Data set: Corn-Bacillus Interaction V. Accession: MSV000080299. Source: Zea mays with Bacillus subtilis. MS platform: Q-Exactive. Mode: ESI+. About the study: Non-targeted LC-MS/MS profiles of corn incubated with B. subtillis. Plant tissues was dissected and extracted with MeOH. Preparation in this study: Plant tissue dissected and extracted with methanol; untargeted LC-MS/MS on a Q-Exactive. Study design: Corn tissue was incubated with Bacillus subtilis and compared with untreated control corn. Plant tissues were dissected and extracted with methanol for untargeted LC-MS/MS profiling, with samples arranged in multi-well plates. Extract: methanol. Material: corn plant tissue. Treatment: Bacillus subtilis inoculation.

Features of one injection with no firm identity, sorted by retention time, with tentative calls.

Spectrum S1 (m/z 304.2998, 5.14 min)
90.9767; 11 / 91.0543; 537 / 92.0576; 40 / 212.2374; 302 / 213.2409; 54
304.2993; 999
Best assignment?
[M]+ of C21H38N; a weak lead is Benzododecinium, CCCCCCCCCCCC[N+](C)(C)Cc1ccccc1 or something close to it. Class: Benzene and substituted derivatives. Estimated probability 0.67.
Peaks:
  91.0543: C7H7+
  212.2374: C14H30N+
  304.2993: C21H38N+ precursor
Structure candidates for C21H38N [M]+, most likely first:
  Benzododecinium, CCCCCCCCCCCC[N+](C)(C)Cc1ccccc1 (0.67)
  none of these (0.33)

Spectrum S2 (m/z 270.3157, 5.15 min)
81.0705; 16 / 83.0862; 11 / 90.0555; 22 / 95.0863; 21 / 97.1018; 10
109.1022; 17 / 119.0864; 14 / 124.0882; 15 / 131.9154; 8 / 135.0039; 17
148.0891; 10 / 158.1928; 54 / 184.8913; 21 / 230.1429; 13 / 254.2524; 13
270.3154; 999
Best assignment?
The ion is C18H40N+. This scan alone may not settle the call.

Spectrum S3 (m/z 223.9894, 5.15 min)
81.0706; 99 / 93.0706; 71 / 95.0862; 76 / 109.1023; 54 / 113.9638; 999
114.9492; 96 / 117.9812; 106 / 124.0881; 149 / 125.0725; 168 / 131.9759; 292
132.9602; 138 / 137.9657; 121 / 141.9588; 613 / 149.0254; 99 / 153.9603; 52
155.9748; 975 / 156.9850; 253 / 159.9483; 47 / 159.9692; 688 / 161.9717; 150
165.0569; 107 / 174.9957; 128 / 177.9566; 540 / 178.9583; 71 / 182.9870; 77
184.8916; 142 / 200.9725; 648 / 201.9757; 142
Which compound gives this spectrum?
Likely inorganic or metal-containing ion. Estimated probability 0.80.

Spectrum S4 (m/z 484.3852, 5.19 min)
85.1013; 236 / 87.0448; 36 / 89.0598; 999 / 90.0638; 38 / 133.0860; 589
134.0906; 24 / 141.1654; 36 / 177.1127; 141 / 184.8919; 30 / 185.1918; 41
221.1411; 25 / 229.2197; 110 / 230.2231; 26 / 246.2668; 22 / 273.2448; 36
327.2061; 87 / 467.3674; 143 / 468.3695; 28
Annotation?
[M+NH4]+ of C24H50O8; a weak lead is CCCCCCCCCCOCCOCCOCCOCCOCCOCCOCCO or something close to it. Class: Organooxygen compounds. Estimated probability 0.64.
Peaks:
  85.1013: C6H13+
  89.0598: C4H9O2+
  133.0860: C6H13O3+
  177.1127: C8H17O4+
Structure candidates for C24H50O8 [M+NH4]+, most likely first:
  CCCCCCCCCCOCCOCCOCCOCCOCCOCCOCCO (0.64)
  none of these (0.36)

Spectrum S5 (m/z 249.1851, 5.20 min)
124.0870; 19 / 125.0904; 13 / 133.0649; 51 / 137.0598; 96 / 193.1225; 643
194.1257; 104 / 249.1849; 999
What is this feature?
Likely 3',5'-Bis(tert-butyl)-4'-hydroxyacetophenone, CC(=O)c1cc(C(C)(C)C)c(O)c(C(C)(C)C)c1 (C16H24O2, [M+H]+). Estimated probability 0.86.
Peaks:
  133.0649: C9H9O+
  137.0598: C8H9O2+
  193.1225: C12H17O2+ (*c1cc(C(C)=O)cc(C(C)(C)C)c1O)
  249.1849: C16H25O2+ precursor
Structure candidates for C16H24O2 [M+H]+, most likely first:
  3',5'-Bis(tert-butyl)-4'-hydroxyacetophenone, CC(=O)c1cc(C(C)(C)C)c(O)c(C(C)(C)C)c1 (0.86)
  1-(3,5-dibutyl-4-hydroxyphenyl)ethanone, CCCCc1cc(C(C)=O)cc(CCCC)c1O (0.04)
  none of these (0.10)

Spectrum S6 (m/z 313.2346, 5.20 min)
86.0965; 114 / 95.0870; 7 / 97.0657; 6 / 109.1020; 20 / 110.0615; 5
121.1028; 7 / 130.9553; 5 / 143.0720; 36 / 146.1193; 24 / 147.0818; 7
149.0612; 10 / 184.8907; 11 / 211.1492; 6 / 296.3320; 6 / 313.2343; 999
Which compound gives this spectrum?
No formula scored well. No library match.

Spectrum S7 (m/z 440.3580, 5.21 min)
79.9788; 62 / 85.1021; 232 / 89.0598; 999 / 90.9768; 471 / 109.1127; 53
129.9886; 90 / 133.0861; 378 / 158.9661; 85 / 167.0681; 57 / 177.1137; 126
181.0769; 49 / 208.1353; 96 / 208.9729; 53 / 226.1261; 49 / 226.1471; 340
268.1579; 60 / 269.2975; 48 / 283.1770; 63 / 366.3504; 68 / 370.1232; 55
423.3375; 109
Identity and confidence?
[M+NH4]+ of C22H46O7; a weak lead is CCCCCCCCCCOCCOCCOCCOCCOCCOCCO or something close to it. Class: Organooxygen compounds. Estimated probability 0.52.
Peaks:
  85.1021: C6H13+
  89.0598: C4H9O2+
  133.0861: C6H13O3+
  283.1770: C12H27O7+
Structure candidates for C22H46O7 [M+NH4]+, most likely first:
  CCCCCCCCCCOCCOCCOCCOCCOCCOCCO (0.52)
  none of these (0.48)

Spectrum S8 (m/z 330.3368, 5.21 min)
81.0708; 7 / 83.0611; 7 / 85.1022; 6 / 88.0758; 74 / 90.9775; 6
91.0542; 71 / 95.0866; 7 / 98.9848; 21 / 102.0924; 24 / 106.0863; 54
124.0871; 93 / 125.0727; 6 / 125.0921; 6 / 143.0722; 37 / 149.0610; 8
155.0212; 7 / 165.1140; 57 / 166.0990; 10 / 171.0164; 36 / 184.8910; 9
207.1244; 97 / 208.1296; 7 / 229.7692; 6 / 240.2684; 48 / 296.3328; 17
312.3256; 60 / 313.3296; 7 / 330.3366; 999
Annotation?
The ion is C20H44NO2+. This scan alone may not settle the call.

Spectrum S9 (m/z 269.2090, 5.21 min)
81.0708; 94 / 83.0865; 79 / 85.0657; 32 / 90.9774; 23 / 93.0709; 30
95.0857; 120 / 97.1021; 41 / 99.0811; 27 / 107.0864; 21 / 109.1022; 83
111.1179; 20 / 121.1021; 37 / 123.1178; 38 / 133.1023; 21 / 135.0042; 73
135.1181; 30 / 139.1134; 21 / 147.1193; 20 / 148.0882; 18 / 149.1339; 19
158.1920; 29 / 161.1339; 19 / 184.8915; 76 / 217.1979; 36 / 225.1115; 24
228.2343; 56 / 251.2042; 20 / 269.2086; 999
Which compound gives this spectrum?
No formula scored well. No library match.

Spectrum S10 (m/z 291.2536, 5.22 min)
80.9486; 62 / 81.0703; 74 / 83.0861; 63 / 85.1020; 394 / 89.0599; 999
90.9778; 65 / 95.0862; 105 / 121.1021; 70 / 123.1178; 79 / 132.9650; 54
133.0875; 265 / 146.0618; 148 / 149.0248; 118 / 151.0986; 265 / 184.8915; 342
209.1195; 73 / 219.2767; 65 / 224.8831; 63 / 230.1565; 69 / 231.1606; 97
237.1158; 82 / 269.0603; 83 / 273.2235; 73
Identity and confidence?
[M+H]+ of C16H34O4; a weak lead is 2-[2-(2-decoxyethoxy)ethoxy]ethanol, CCCCCCCCCCOCCOCCOCCO or something close to it. Class: Organooxygen compounds. Estimated probability 0.64.
Peaks:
  81.0703: C6H9+
  83.0861: C6H11+
  85.1020: C6H13+
  95.0862: C7H11+
  121.1021: C9H13+
  123.1178: C9H15+
Structure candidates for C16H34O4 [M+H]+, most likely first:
  2-[2-(2-decoxyethoxy)ethoxy]ethanol, CCCCCCCCCCOCCOCCOCCO (0.64)
  none of these (0.36)

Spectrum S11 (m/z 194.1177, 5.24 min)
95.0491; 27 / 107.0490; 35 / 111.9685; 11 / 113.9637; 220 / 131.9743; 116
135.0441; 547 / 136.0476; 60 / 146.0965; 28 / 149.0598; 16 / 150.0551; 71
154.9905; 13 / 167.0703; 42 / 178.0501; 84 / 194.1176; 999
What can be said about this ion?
Likely formula C11H15NO2 ([M+H]+, ion C11H16NO2+). Estimated probability 0.72.
Peaks:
  95.0491: C6H7O+
  107.0490: C7H7O+
  135.0441: C8H7O2+
  146.0965: C10H12N+
  150.0551: C8H8NO2+
  194.1176: C11H16NO2+ precursor

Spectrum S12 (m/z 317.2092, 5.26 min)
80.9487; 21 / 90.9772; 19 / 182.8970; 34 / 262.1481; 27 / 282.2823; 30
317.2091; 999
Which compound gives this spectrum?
Ion formula probably C18H30NaO3+. This scan alone may not settle the call.

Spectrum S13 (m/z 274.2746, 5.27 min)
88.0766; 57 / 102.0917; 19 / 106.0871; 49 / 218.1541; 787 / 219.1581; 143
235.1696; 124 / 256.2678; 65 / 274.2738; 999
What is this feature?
The ion is C16H36NO2+. Some main peaks are unassigned, so the spectrum may be mixed.

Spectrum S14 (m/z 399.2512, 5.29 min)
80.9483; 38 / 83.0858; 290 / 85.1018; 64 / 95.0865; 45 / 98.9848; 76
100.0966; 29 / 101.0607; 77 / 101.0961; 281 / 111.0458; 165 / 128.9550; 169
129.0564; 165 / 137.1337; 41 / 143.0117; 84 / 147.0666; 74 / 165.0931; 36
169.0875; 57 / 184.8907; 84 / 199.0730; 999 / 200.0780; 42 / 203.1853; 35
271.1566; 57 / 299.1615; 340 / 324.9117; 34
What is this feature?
Likely Tri(butoxyethyl)phosphate, CCCCOCCOP(=O)(OCCOCCCC)OCCOCCCC (C18H39O7P, [M+H]+). Class: Organic phosphoric acids and derivatives. Estimated probability 0.90.
Peaks:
  83.0858: C6H11+
  85.1018: C6H13+
  95.0865: C7H11+
  98.9848: H4O4P+
  101.0607: C5H9O2+
  101.0961: C6H13O+ (*CCOCCCC)
  199.0730: C6H16O5P+
  299.1615: C12H28O6P+ (*OP(=O)(OCCOCCCC)OCCOCCCC)
Structure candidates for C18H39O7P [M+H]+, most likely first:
  Tri(butoxyethyl)phosphate, CCCCOCCOP(=O)(OCCOCCCC)OCCOCCCC (0.90)
  none of these (0.10)

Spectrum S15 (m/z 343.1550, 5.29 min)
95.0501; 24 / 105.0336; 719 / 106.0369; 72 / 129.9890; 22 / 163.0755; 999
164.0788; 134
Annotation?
[M+H]+ of C20H22O5; best candidate, uncertain: Di(propylene glycol) dibenzoate, CC(COCC(C)OC(=O)c1ccccc1)OC(=O)c1ccccc1. Estimated probability 0.61.
Peaks:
  105.0336: C7H5O+
  163.0755: C10H11O2+
Structure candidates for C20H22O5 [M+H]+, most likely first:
  Di(propylene glycol) dibenzoate, CC(COCC(C)OC(=O)c1ccccc1)OC(=O)c1ccccc1 (0.61)
  2-(2-benzoyloxypropoxy)propyl benzoate, CC(COC(=O)c1ccccc1)OCC(C)OC(=O)c1ccccc1 (0.11)
  3-(3-benzoyloxypropoxy)propyl benzoate, O=C(OCCCOCCCOC(=O)c1ccccc1)c1ccccc1 (0.10)
  2-(1-benzoyloxypropan-2-yloxy)propyl benzoate, CC(COC(=O)c1ccccc1)OC(C)COC(=O)c1ccccc1 (0.09)
  none of these (0.09)
